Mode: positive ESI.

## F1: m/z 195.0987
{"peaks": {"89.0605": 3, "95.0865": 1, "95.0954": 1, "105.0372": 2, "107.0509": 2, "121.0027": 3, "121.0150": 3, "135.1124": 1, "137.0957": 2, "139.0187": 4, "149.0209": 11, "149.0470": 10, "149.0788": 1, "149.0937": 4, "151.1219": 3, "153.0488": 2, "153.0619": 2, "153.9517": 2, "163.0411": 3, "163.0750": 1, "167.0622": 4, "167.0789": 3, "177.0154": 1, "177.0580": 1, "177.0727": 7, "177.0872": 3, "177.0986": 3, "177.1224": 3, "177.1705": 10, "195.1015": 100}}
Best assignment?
Precursor loses CH2O2 to 149.0937. By mass alone: 135.1124 C5H15N2O2+, 95.0865 C7H11+, 89.0605 C4H9O2+. Commonly read as 89.0605 (polyethylene glycol unit), though other structures fit. No confident formula. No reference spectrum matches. Retention 827 s.

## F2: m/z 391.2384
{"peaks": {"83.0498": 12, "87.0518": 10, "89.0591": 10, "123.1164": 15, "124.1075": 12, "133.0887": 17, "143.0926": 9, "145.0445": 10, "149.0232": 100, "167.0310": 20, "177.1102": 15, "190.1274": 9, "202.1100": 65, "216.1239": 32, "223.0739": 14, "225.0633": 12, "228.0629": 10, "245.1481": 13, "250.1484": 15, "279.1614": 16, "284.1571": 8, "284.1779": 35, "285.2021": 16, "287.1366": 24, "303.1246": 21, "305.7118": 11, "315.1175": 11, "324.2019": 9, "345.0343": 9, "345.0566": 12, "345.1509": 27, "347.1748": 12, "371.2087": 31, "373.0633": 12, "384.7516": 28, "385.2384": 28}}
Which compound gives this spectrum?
By mass alone: 89.0591 C4H9O2+, 83.0498 C5H7O+. No confident formula. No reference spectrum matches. Retention 829 s.

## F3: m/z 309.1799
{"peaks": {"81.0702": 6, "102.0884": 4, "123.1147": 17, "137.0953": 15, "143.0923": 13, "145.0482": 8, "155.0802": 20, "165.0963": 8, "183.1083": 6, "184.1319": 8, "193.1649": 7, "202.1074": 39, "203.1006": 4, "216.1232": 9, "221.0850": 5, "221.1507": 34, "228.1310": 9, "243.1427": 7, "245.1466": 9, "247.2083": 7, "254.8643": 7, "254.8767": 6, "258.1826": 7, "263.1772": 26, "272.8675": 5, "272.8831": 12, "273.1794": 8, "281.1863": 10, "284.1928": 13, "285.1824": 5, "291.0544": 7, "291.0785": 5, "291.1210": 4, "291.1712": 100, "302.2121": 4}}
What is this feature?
Precursor loses H2O to 291.1712. Assigned ions: 291.1712 C16H23N2O3+, 281.1863 C15H25N2O3+, 263.1772 C15H23N2O2+, 221.1507 C9H21N2O4+, 202.1074 C9H16NO4+, 137.0953 C9H13O+. Ion formula probably C16H25N2O4+. Confidence 0.63. Retention 823 s.

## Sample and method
Instrument: TripleTOF 5600
Method: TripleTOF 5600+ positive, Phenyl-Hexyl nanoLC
Run type: pooled QC
Title: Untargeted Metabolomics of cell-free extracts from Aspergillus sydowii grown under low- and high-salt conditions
